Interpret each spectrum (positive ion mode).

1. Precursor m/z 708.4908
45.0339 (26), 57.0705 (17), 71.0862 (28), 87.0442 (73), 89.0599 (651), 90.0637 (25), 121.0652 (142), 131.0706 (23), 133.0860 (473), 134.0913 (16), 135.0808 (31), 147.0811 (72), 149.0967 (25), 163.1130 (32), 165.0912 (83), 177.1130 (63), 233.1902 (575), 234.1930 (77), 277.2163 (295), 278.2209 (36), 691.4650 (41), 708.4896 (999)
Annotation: Tentatively Octoxynol-11, CC(C)(C)CC(C)(C)c1ccc(OCCOCCOCCOCCOCCOCCOCCOCCOCCOCCOCCO)cc1 (C36H66O12, [M+NH4]+). Confidence 0.57. Eluted at 9.8 min.
Possible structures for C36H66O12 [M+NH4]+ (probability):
  Octoxynol-11, CC(C)(C)CC(C)(C)c1ccc(OCCOCCOCCOCCOCCOCCOCCOCCOCCOCCOCCO)cc1: 57%
  CCCCCCCCc1ccc(OCCOCCOCCOCCOCCOCCOCCOCCOCCOCCOCCO)cc1: 8%
  none of these: 35%

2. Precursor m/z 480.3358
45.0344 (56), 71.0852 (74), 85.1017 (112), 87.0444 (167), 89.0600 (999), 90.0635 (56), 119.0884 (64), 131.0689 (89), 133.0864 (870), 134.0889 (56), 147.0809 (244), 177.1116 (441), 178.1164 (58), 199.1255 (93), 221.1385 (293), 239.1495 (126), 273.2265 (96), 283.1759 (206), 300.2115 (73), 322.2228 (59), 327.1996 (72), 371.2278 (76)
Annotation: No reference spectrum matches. No formula scored well. By mass alone: 133.0864 C6H13O3+, 89.0600 C4H9O2+, 87.0444 C4H7O2+. Commonly read as 133.0864 (polyethylene glycol unit), 89.0600 (polyethylene glycol unit), though other structures fit. Eluted at 9.6 min.

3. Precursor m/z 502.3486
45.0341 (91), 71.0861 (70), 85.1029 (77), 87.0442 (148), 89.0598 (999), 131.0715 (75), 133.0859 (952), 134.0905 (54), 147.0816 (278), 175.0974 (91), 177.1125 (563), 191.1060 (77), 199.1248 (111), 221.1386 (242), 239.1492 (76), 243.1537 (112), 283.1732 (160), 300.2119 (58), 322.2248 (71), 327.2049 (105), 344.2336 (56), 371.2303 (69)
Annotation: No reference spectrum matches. No formula scored well. By mass alone: 89.0598 C4H9O2+, 87.0442 C4H7O2+, 45.0341 C2H5O+. Commonly read as 89.0598 (polyethylene glycol unit), though other structures fit. Eluted at 9.6 min.

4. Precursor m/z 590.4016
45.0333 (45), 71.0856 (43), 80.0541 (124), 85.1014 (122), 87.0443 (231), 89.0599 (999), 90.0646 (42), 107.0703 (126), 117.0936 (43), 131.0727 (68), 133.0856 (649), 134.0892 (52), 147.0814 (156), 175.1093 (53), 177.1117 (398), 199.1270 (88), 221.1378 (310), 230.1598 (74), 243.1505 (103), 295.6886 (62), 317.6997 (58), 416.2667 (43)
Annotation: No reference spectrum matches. Tentative formulas, best first: C29H56N3O9+ (76% of fragment height). By mass alone: 107.0703 C4H11O3+, 89.0599 C4H9O2+, 87.0443 C4H7O2+. Commonly read as 89.0599 (polyethylene glycol unit), though other structures fit. Eluted at 9.5 min.

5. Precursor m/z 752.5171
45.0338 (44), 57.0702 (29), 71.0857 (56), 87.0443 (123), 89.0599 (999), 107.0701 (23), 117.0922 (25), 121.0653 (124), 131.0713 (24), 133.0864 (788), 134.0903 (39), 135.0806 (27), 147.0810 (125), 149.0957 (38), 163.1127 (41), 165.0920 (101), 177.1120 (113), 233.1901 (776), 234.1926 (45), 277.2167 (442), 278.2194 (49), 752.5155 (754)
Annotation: [M+NH4]+ of C38H70O13, probably CC(C)(C)CC(C)(C)c1ccc(OCCOCCOCCOCCOCCOCCOCCOCCOCCOCCOCCOCCO)cc1. Confidence 0.73. Eluted at 9.8 min.
Possible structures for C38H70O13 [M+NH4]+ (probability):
  CC(C)(C)CC(C)(C)c1ccc(OCCOCCOCCOCCOCCOCCOCCOCCOCCOCCOCCOCCO)cc1: 73%
  CCCCCCCCc1ccc(OCCOCCOCCOCCOCCOCCOCCOCCOCCOCCOCCOCCO)cc1: 4%
  none of these: 23%

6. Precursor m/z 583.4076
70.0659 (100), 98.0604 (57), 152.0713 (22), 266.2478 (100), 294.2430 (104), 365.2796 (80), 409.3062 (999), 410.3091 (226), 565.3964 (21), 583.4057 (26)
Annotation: C30H55N4O7+; most likely C30H54N4O7 as [M+H]+. No structure assigned. Class: Polypeptides. Confidence 0.76. Eluted at 9.6 min.

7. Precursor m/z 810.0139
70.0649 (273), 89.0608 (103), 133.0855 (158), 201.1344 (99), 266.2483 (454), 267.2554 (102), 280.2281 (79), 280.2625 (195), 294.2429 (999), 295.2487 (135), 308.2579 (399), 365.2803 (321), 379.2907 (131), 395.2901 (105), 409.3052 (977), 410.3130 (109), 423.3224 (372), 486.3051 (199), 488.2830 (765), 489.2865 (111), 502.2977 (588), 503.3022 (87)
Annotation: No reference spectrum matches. No formula scored well. By mass alone: 89.0608 C4H9O2+, 70.0649 C4H8N+. Commonly read as 70.0649 (proline immonium), though other structures fit. Eluted at 9.7 min.

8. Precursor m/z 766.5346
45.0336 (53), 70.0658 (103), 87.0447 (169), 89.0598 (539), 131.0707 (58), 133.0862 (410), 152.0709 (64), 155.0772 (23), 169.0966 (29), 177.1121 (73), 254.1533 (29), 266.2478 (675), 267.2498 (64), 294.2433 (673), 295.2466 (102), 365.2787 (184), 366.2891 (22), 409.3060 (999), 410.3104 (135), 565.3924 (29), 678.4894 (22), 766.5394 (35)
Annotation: Best ion formula, uncertain: C39H76NO13+. A better scan would help confirm this. Confidence 0.70. Eluted at 9.7 min.

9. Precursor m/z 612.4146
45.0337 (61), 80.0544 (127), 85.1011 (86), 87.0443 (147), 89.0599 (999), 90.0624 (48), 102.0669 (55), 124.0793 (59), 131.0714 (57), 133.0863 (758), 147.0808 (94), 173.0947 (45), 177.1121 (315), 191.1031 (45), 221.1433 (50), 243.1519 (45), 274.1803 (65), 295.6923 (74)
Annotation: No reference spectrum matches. No formula scored well. By mass alone: 133.0863 C6H13O3+, 89.0599 C4H9O2+, 87.0443 C4H7O2+. Commonly read as 133.0863 (polyethylene glycol unit), 89.0599 (polyethylene glycol unit), though other structures fit. Eluted at 9.6 min.

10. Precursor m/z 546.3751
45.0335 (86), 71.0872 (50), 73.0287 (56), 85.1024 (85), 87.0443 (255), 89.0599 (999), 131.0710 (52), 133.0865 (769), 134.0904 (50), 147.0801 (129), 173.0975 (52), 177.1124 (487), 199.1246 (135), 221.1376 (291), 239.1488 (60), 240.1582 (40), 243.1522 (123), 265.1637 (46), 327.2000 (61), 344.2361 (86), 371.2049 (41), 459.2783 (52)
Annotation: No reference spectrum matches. No formula scored well. By mass alone: 133.0865 C6H13O3+, 89.0599 C4H9O2+, 87.0443 C4H7O2+. Commonly read as 133.0865 (polyethylene glycol unit), 89.0599 (polyethylene glycol unit), though other structures fit. Eluted at 9.6 min.

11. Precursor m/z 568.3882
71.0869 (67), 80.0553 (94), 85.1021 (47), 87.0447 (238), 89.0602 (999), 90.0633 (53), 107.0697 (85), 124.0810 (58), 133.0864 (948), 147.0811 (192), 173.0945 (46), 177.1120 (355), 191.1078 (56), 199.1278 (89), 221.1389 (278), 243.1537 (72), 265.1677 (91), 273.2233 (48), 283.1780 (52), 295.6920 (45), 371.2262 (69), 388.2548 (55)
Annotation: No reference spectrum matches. No formula scored well. By mass alone: 133.0864 C6H13O3+, 89.0602 C4H9O2+, 87.0447 C4H7O2+. Commonly read as 133.0864 (polyethylene glycol unit), 89.0602 (polyethylene glycol unit), though other structures fit. Eluted at 9.6 min.

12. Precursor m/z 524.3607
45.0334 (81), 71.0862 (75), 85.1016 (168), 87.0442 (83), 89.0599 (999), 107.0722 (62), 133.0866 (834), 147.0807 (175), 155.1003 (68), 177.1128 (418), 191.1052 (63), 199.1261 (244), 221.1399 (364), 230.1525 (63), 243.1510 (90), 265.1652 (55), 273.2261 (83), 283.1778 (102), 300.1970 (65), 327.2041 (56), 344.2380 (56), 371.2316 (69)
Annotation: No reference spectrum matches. No formula scored well. By mass alone: 133.0866 C6H13O3+, 89.0599 C4H9O2+, 85.1016 C6H13+. Commonly read as 133.0866 (polyethylene glycol unit), 89.0599 (polyethylene glycol unit), though other structures fit. Eluted at 9.6 min.

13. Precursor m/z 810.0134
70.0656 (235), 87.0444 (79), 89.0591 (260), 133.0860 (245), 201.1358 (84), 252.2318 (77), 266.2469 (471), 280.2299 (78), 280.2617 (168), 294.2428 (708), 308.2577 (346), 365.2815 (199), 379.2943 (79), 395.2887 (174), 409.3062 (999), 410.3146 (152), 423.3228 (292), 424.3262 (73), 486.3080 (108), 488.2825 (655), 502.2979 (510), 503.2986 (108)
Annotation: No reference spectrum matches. No formula scored well. By mass alone: 89.0591 C4H9O2+, 87.0444 C4H7O2+, 70.0656 C4H8N+. Commonly read as 89.0591 (polyethylene glycol unit), 70.0656 (proline immonium), though other structures fit. Eluted at 9.7 min.

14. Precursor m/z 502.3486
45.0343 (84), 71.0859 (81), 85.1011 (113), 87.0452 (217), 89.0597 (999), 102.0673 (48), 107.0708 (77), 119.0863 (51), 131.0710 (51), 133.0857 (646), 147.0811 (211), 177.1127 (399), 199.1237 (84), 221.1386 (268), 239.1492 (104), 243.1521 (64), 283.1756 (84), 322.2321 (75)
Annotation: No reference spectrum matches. No formula scored well. By mass alone: 89.0597 C4H9O2+, 85.1011 C6H13+, 45.0343 C2H5O+. Commonly read as 89.0597 (polyethylene glycol unit), though other structures fit. Eluted at 9.6 min.

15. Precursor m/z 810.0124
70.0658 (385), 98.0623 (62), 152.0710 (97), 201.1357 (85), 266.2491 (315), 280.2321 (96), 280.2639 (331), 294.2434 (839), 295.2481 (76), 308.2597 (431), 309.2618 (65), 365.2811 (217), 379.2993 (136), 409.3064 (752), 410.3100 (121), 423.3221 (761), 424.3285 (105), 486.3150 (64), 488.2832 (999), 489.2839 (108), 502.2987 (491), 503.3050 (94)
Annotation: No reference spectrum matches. No formula scored well. By mass alone: 152.0710 C8H10NO2+, 70.0658 C4H8N+. Commonly read as 70.0658 (proline immonium), though other structures fit. Eluted at 9.8 min.

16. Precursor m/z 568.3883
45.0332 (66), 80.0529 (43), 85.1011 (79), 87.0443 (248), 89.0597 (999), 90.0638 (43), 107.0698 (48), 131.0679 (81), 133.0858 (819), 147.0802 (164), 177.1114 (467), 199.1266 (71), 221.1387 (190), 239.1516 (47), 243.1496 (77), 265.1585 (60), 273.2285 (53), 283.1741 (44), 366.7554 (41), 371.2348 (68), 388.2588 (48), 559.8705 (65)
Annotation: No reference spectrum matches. No formula scored well. By mass alone: 89.0597 C4H9O2+, 87.0443 C4H7O2+, 85.1011 C6H13+. Commonly read as 89.0597 (polyethylene glycol unit), though other structures fit. Eluted at 9.5 min.

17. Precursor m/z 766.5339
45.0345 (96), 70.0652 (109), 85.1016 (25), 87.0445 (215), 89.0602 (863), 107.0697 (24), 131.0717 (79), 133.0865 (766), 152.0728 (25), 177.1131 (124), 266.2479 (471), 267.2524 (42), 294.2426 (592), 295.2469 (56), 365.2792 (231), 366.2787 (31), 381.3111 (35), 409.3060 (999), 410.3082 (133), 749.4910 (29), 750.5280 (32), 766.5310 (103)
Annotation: Best ion formula, uncertain: C39H76NO13+. A better scan would help confirm this. Confidence 0.83. Eluted at 9.7 min.

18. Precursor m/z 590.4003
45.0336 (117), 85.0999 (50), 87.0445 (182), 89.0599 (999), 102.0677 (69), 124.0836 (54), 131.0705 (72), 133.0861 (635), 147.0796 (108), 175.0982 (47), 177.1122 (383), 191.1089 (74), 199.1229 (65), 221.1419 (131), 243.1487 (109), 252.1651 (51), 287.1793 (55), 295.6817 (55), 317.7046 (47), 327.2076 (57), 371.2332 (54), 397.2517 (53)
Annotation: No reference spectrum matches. No formula scored well. By mass alone: 89.0599 C4H9O2+, 87.0445 C4H7O2+, 45.0336 C2H5O+. Commonly read as 89.0599 (polyethylene glycol unit), though other structures fit. Eluted at 9.5 min.

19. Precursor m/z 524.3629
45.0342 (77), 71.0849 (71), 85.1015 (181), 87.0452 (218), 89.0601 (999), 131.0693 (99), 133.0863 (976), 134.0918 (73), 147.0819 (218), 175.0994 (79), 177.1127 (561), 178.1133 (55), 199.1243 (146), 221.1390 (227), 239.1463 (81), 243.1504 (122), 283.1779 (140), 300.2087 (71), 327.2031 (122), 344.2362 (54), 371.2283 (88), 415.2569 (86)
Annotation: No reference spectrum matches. No formula scored well. By mass alone: 133.0863 C6H13O3+, 89.0601 C4H9O2+, 85.1015 C6H13+. Commonly read as 133.0863 (polyethylene glycol unit), 89.0601 (polyethylene glycol unit), though other structures fit. Eluted at 9.6 min.

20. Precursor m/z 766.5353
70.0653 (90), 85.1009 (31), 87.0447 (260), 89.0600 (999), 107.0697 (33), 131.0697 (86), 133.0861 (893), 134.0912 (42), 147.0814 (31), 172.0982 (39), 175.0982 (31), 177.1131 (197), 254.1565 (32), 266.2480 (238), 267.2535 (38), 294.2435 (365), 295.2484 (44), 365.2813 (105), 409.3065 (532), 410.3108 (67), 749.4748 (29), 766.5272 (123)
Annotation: Best ion formula, uncertain: C39H76NO13+. A better scan would help confirm this. Confidence 0.79. Eluted at 9.7 min.

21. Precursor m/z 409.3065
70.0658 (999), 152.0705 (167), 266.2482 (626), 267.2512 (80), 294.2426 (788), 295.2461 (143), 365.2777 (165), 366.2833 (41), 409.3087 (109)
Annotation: C23H41N2O4+; most likely C23H40N2O4 as [M+H]+. No structure assigned. Confidence 0.85. Eluted at 9.6 min.
Possible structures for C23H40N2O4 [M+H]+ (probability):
  CCCCCCCCCCCCC(=O)N1CCCC1C(=O)N1CCCC1C(=O)O (in silico): 11%
  CCC(C)CCCCCCCCC(=O)N1CCCC1C(=O)N1CCCC1C(=O)O (in silico): 7%
  none of these: 82%

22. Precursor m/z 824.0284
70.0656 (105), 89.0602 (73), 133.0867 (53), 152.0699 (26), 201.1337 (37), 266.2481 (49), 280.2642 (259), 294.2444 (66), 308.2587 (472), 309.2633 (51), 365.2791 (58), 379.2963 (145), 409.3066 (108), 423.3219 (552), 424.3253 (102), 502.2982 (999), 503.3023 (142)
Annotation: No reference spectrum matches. No formula scored well. By mass alone: 133.0867 C6H13O3+, 89.0602 C4H9O2+, 70.0656 C4H8N+. Eluted at 9.8 min.

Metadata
Source: Streptomyces sp. BRA-346
Acquired on: ESI-qQTOF Impact II
Preparation in this study: Cultures 7 days at 28 C, ethyl acetate extraction; 2 ul injected on BEH C18 column, water/acetonitrile gradient with formic acid; Bruker Impact II QqTOF, positive mode, data-dependent MS/MS.
This injection: extract: ethyl acetate crude extract; method: positive mode UPLC-MS/MS; medium: ISP2
Study: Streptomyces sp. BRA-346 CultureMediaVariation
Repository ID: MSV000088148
